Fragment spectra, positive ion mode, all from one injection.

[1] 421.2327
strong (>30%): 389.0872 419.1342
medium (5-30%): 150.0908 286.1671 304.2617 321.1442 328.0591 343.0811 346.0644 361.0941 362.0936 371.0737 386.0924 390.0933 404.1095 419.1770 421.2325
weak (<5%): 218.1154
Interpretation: Composition C18H39NaO7P+; not identified further. A better scan would help confirm this. Some main peaks are unassigned, so the spectrum may be mixed. Elutes at 7.3 min.

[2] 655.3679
strong (>30%): 127.0392 [C6H7O3+] 135.1169 [C10H15+] 161.1327 [C12H17+] 179.1429 [C12H19O+] 287.1662 305.1741 [C18H25O4+] 323.1847 [C18H27O5+]
medium (5-30%): 107.0862 [C8H11+] 137.1329 [C10H17+] 145.0485 [C6H9O4+] 179.1074 [C11H15O2+] 187.0604 [C8H11O5+] 237.1481 [C14H21O3+] 289.0941 324.1875 341.1966 [C18H29O6+] 365.1958 [C20H29O6+] 383.2055 [C20H31O7+]
Interpretation: Best ion formula, uncertain: C34H55O12+. Elutes at 7.3 min.

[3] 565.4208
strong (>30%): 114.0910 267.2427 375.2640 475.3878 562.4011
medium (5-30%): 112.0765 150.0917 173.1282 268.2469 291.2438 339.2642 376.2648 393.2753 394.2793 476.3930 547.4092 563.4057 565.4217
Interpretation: Losses from the precursor: H2O to 547.4092. Low-mass fragments fit 173.1282 C8H17N2O2+, 150.0917 C9H12NO+, 114.0910 C6H12NO+. Elutes at 7.7 min.

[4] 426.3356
strong (>30%): 340.2989 [C24H38N+ (C4H6O2 lost)] 426.3356 [precursor]
medium (5-30%): 121.0649 [C8H9O+] 150.0905 [C9H12NO+] 152.1079 341.3062 [C24H39N+•] 342.3163 [C24H40N+ (C4H4O2 lost)] 386.3069 424.3250
weak (<5%): 107.0850 [C8H11+] 109.0674 109.1019 [C8H13+] 121.0907 123.1131 158.0977 179.0920 229.1965 256.2058 [C18H26N+]
Interpretation: Best ion formula, uncertain: C28H44NO2+. A better scan would help confirm this. Elutes at 7.2 min.

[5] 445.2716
strong (>30%): 155.0099 [C3H8O5P+] 183.0416 [C5H12O5P+]
medium (5-30%): 95.0867 98.9832 [H4O4P+] 109.1032 137.1327 [C10H17+] 147.1171 [C11H15+] 220.1676 240.1956 330.2829 368.2957 386.3004 398.3025 400.3244 428.3112 430.2997 442.3610 443.2924
Interpretation: Best ion formula, uncertain: C23H42O6P+. Another ion of the same compound would help confirm this. Elutes at 7.5 min.

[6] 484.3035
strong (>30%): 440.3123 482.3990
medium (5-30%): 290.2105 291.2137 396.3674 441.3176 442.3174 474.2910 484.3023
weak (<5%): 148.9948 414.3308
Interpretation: Composition C27H43NNaO5+; not identified further. Another ion of the same compound would help confirm this. Elutes at 7.6 min.

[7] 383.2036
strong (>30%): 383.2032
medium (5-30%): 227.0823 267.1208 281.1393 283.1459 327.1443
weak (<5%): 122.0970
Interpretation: Composition C18H32NaO7+; not identified further. Elutes at 7.5 min.

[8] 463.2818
strong (>30%): 127.0147 [C2H8O4P+] 155.0102 [C3H8O5P+] 183.0419 [C5H12O5P+] 337.2744 [C21H37O3+] 338.2776 444.3104
medium (5-30%): 98.0595 98.9858 109.1002 [C8H13+] 210.1102 272.1984 274.1813 288.1969 358.2379 398.3064 416.3134 426.2996 445.3108
Interpretation: C23H44O7P+; most likely C23H43O7P as [M+H]+. No structure assigned. Elutes at 7.5 min.
Candidates for C23H43O7P [M+H]+, with the chance of each: CCCCCC=CCC=CCCCCCCCC(=O)OCC(O)COP(=O)(O)OCC 0.39; not listed 0.61

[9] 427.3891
strong (>30%): 150.0912 [C9H12NO+] 324.3265 [C21H42NO+]
medium (5-30%): 135.0658 151.0934 325.3298
weak (<5%): 91.0538 105.0703 107.0849 119.0830 121.0634 133.0999 145.1027 147.1160 [C11H15+] 161.1357 326.3336 408.2898
Interpretation: Best ion formula, uncertain: C25H51N2O3+. Elutes at 7.6 min.
Candidates for C25H50N2O3 [M+H]+, with the chance of each: carboxymethyl-dimethyl-[3-(octadecanoylamino)propyl]azanium, CCCCCCCCCCCCCCCCCC(=O)NCCC[N+](C)(C)CC(=O)[O-] 0.32; not listed 0.68

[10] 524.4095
strong (>30%): 524.4105 [precursor]
medium (5-30%): 438.3730 [C30H48NO+ (C4H6O2 lost)] 439.3749
weak (<5%): 184.0723 240.1959 [C14H26NO2+] 330.2110 331.2084 382.3102 [C26H40NO+] 440.3821 522.3969
Interpretation: Best ion formula, uncertain: C34H54NO3+. Elutes at 7.6 min.

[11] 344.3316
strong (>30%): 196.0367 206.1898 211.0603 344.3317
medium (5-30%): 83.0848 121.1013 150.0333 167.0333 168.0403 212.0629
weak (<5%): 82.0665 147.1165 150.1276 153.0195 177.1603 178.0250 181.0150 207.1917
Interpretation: Low-mass fragments fit 121.1013 C9H13+. Elutes at 7.0 min.

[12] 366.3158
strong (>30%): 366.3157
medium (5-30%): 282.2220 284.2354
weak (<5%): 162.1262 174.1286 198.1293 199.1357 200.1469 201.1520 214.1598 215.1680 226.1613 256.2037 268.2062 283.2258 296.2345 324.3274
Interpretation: Best ion formula, uncertain: C26H40N+. Elutes at 7.4 min.

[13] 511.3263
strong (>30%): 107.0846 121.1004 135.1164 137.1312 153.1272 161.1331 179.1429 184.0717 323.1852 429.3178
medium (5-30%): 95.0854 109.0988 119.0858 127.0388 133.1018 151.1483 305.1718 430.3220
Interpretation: Low-mass fragments fit 153.1272 C10H17O+, 151.1483 C11H19+, 135.1164 C10H15+, 127.0388 C6H7O3+, 119.0858 C9H11+, 95.0854 C7H11+. Elutes at 7.2 min.

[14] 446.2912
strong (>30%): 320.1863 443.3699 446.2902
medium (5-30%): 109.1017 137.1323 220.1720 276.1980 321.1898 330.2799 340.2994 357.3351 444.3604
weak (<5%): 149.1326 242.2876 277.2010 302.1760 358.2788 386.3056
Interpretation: Low-mass fragments fit 149.1326 C11H17+, 137.1323 C10H17+. Elutes at 7.2 min.

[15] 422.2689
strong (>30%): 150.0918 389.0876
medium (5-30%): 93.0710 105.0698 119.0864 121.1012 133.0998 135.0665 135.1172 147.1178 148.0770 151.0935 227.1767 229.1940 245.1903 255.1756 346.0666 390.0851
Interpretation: Low-mass fragments fit 150.0918 C9H12NO+, 135.1172 C10H15+, 135.0665 C6H7N4+, 121.1012 C9H13+, 105.0698 C8H9+. Elutes at 7.4 min.

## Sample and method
Source given for the study: food metagenome
MS platform: maXis
Material: polluted grapefruit outer skin, washed, unexposed to air
Extract: ethanol
Method: dilution 1x
Title: GFOP - Food - Plate16 fruit/veg
Tags: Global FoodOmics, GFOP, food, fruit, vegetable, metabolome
